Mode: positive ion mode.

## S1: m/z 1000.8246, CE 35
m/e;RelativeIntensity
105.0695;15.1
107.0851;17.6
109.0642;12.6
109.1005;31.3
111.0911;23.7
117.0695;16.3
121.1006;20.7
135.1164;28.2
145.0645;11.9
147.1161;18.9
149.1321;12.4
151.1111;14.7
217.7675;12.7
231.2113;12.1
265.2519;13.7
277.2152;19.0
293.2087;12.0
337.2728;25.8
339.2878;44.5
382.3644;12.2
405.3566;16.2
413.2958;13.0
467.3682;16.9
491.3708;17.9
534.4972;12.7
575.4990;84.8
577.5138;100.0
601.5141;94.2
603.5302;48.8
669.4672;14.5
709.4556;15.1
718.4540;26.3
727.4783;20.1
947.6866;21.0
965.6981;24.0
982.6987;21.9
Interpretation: Small ions: 149.1321 C11H17+, 147.1161 C11H15+, 135.1164 C10H15+, 117.0695 C9H9+, 111.0911 C6H11N2+, 109.1005 C8H13+, 107.0851 C8H11+, 105.0695 C8H9+. Formula: undetermined. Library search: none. Eluted at 505 s.

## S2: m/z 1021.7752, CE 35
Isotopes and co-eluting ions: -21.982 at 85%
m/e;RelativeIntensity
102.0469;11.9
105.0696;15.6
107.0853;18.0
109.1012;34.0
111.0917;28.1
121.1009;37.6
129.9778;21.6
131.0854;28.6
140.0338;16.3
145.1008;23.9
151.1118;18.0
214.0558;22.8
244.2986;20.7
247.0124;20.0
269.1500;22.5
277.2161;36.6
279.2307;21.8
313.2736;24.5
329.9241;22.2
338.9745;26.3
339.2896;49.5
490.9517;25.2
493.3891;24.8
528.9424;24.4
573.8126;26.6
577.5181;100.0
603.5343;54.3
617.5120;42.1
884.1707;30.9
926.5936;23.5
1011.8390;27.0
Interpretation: Small ions: 151.1118 C10H15O+, 145.1008 C11H13+, 140.0338 C6H6NO3+, 131.0854 C10H11+, 111.0917 C6H11N2+, 109.1012 C8H13+, 107.0853 C8H11+, 105.0696 C8H9+. Formula: undetermined. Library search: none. Eluted at 505 s.

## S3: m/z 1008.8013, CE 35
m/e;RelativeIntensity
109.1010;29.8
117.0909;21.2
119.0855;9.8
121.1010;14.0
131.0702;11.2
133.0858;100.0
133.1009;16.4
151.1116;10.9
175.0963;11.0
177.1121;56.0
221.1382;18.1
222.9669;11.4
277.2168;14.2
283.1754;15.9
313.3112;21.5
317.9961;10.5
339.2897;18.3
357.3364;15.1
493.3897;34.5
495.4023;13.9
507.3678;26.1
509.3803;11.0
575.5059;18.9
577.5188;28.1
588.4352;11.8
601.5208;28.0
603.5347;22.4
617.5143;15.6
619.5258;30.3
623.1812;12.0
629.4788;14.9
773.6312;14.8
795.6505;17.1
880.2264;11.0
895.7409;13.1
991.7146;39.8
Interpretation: Small ions: 151.1116 C10H15O+, 131.0702 C6H11O3+, 119.0855 C9H11+, 117.0909 C6H13O2+, 109.1010 C8H13+. Formula: undetermined. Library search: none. Eluted at 505 s.

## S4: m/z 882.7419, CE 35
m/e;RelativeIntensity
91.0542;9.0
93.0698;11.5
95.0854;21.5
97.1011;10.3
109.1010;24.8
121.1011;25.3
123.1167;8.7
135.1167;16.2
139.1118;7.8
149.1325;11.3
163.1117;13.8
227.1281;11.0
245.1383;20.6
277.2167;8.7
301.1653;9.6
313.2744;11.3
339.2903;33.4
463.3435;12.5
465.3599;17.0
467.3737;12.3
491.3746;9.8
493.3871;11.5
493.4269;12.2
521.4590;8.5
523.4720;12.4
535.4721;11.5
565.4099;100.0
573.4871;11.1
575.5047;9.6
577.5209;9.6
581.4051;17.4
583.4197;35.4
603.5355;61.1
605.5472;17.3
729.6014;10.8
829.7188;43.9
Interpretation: Small ions: 163.1117 C11H15O+, 149.1325 C11H17+, 139.1118 C9H15O+, 135.1167 C10H15+, 123.1167 C9H15+, 109.1010 C8H13+, 97.1011 C7H13+, 95.0854 C7H11+, 93.0698 C7H9+, 91.0542 C7H7+. Formula: undetermined. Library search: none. The spectrum may be mixed. Eluted at 506 s.

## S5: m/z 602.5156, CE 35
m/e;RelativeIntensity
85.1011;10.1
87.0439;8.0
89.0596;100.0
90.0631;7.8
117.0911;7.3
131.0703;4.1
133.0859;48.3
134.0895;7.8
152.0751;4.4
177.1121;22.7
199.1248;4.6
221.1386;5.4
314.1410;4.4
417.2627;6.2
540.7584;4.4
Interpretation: Small ions: 117.0911 C6H13O2+, 89.0596 C4H9O2+, 87.0439 C4H7O2+, 85.1011 C6H13+. Formula: undetermined. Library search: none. The spectrum may be mixed. Eluted at 506 s.

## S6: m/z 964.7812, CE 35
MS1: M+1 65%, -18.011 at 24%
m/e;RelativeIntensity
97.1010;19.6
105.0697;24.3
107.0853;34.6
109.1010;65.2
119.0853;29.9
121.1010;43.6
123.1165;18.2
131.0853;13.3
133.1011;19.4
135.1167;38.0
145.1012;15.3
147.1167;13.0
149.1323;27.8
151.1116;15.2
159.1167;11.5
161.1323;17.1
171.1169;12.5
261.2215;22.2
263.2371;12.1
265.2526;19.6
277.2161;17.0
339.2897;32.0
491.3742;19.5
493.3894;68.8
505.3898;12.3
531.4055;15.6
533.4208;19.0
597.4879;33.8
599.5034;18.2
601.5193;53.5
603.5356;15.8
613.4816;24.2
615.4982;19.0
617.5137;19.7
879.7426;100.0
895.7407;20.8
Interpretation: Small ions: 171.1169 C13H15+, 161.1323 C12H17+, 159.1167 C12H15+, 149.1323 C11H17+, 147.1167 C11H15+, 145.1012 C11H13+, 135.1167 C10H15+, 131.0853 C10H11+, 123.1165 C9H15+, 119.0853 C9H11+, 109.1010 C8H13+, 107.0853 C8H11+, 105.0697 C8H9+, 97.1010 C7H13+. Formula: undetermined. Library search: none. Eluted at 506 s.

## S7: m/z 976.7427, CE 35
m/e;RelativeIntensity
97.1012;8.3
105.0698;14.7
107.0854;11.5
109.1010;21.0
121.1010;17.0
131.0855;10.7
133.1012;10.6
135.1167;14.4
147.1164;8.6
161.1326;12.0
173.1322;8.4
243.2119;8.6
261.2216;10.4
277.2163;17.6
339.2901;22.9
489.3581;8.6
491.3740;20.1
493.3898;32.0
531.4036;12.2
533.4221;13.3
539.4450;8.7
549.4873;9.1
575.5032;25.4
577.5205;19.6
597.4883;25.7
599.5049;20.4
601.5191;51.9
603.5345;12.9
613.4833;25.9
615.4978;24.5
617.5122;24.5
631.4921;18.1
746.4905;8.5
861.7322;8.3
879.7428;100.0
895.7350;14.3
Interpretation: Small ions: 173.1322 C13H17+, 161.1326 C12H17+, 147.1164 C11H15+, 135.1167 C10H15+, 131.0855 C10H11+, 109.1010 C8H13+, 107.0854 C8H11+, 105.0698 C8H9+, 97.1012 C7H13+. Formula: undetermined. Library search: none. The spectrum may be mixed. Eluted at 506 s.

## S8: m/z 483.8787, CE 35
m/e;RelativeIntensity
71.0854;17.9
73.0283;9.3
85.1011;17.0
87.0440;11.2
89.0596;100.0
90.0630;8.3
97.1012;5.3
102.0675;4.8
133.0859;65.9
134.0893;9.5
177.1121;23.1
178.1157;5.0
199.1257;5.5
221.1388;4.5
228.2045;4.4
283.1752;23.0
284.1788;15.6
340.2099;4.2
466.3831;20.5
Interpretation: Small ions: 97.1012 C7H13+, 89.0596 C4H9O2+, 87.0440 C4H7O2+, 85.1011 C6H13+, 73.0283 C3H5O2+, 71.0854 C5H11+. Formula: undetermined. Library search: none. The spectrum may be mixed. Eluted at 507 s.

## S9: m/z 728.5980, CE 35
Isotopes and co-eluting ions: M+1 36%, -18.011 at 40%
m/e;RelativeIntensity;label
83.0855;11.0;C6H11+
85.1012;9.8;C6H13+
89.0597;22.6;
95.0855;11.9;C7H11+
97.1012;24.3;C7H13+
107.0855;5.0;C8H11+
109.1012;9.7;C8H13+
123.1169;4.3;C9H15+
125.0961;25.3;C8H13O+
133.0860;14.0;
171.1017;9.9;C9H15O3+
177.1123;6.0;
189.1123;17.5;C9H17O4+
211.2058;5.1;C14H27O+
227.1280;86.4;C12H19O4+
455.3375;100.0;C26H47O6+
483.3687;46.3;C28H51O6+
523.4725;55.9;C33H63O4+
693.5668;65.5;C42H77O7+ (H2O + NH3 lost)
711.5623;6.3;
728.5878;8.6;
Interpretation: Tentative composition C42H82NO8+. Eluted at 507 s.

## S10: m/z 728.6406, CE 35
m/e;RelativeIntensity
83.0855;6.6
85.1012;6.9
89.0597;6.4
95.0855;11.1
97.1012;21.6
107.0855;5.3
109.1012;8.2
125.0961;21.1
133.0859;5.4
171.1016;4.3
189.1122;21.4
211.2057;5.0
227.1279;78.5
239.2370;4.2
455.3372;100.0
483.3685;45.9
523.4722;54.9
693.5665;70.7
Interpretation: Tentative composition C43H86NO7+. Much of the strong signal is not assigned to this ion. The spectrum may be mixed. Eluted at 508 s.

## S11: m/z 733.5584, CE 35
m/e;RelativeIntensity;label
85.1009;4.8;C6H13+
87.0438;9.3;C4H7O2+
89.0594;42.5;
97.1008;2.3;C7H13+
117.0907;6.5;C6H13O2+
131.0700;3.4;C6H11O3+
133.0856;37.5;
155.0990;3.1;
161.1170;2.0;C8H17O3+
175.0964;3.4;C8H15O4+
177.1119;23.1;
199.1249;5.7;
211.0940;5.1;C9H16NaO4+
221.1383;11.2;
243.1507;2.0;
277.2166;1.8;C18H29O2+
313.3090;4.5;C20H41O2+
353.2174;2.5;C16H33O8+
370.3565;2.4;
397.2470;1.9;
477.3186;4.6;C26H46NaO6+
477.3547;2.3;
505.3486;2.4;C28H50NaO6+
523.4730;2.1;C33H63O4+
548.3331;1.7;
575.5037;3.2;C37H67O4+ (C5H11NaO4 lost)
577.5197;3.0;C37H69O4+ (C5H9NaO4 lost)
589.4860;2.3;
733.5577;100.0;precursor
Interpretation: Tentative composition C42H78NaO8+. The spectrum may be mixed. Eluted at 508 s.

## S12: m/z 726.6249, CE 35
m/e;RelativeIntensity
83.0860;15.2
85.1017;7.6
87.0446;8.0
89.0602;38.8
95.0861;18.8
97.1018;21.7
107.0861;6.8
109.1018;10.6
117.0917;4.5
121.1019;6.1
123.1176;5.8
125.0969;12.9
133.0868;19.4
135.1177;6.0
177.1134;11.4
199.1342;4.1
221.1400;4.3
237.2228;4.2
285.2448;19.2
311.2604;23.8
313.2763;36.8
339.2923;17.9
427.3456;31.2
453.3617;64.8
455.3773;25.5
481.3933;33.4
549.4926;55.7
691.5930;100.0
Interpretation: Tentative composition C43H84NO7+. The spectrum may be mixed. Eluted at 510 s.

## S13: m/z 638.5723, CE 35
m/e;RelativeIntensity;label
83.0854;4.5;C6H11+
85.1011;16.7;C6H13+
87.0439;19.9;C4H7O2+
89.0596;100.0;
90.0628;9.2;
117.0910;8.5;C6H13O2+
131.0702;7.6;C6H11O3+
133.0858;61.0;
134.0892;8.4;
155.0990;4.6;
177.1120;29.2;
178.1163;4.3;
199.1251;8.3;
221.1383;13.2;
265.1647;4.7;
299.0615;7.3;
Interpretation: Ion C39H76NO5+, likely [M+NH4]+ of C39H72O5; structure open. (p = 0.83) The spectrum may be mixed. Eluted at 510 s.

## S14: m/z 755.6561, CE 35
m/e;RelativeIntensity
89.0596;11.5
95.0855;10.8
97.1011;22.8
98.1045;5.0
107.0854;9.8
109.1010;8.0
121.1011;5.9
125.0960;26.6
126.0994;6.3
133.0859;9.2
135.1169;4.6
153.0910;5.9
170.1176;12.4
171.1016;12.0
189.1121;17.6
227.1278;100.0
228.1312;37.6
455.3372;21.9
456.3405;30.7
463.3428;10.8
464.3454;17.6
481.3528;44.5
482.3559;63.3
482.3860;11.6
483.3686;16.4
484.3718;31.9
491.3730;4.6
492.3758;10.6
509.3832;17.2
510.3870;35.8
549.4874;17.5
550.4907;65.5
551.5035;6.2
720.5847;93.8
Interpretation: Small ions: 171.1016 C9H15O3+, 170.1176 C9H16NO2+, 125.0960 C8H13O+, 109.1010 C8H13+, 107.0854 C8H11+, 97.1011 C7H13+, 95.0855 C7H11+, 89.0596 C4H9O2+. Formula: undetermined. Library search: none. The spectrum may be mixed. Eluted at 510 s.

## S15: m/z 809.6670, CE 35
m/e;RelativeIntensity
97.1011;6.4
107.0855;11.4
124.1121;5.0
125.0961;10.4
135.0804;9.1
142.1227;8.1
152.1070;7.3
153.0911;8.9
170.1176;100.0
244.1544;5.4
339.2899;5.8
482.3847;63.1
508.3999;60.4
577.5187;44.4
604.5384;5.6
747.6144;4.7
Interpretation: A weak lead: HexCer 42:2;O3, C48H91NO9, [M+H-H2O]+. The selected precursor is its M+1 isotope peak. (p = 0.63) The spectrum may be mixed. Eluted at 510 s.

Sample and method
Organism or sample type: Homo sapiens
Acquired on: Obitrap ID-X Tribrid
Study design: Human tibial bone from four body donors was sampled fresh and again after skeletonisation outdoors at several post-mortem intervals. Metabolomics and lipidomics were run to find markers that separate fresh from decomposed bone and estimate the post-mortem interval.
Decomposition stage: Fresh
Clinical group: deceased body donor
Method: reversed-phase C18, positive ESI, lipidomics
Time: 2-10 days (fresh, pre-placement)
Material: tibial bone
Study: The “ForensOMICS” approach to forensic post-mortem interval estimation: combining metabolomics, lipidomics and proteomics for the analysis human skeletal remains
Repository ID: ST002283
